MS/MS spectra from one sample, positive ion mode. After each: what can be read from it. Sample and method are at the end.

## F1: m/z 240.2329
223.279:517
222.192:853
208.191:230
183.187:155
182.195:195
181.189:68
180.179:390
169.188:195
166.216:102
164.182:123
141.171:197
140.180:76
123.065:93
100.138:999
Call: Ion formula probably C15H30NO+. This scan alone may not settle the call. Much of the strong signal is not assigned to this ion. Observed at 27.0 min.

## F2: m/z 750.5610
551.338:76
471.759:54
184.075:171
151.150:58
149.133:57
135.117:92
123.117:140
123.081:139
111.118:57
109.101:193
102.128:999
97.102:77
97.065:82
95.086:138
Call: By mass alone: 149.133 C11H17+, 135.117 C10H15+, 123.117 C9H15+, 123.081 C8H11O+, 111.118 C8H15+, 109.101 C8H13+, 102.128 C6H16N+, 97.102 C7H13+, 97.065 C6H9O+, 95.086 C7H11+. Observed at 27.0 min.

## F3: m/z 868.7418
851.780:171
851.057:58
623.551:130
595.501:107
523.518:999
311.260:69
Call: Ion formula probably C55H98NO6+. This scan alone may not settle the call. Observed at 27.0 min.

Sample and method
Species: Homo sapiens
MS platform: LTQ Orbitrap Velos
Time: 24 h
Material: cells
Treatment: SARS-CoV-2 infection (USA-WA1/2020)
Strain: HEK293T-ACE2
Title: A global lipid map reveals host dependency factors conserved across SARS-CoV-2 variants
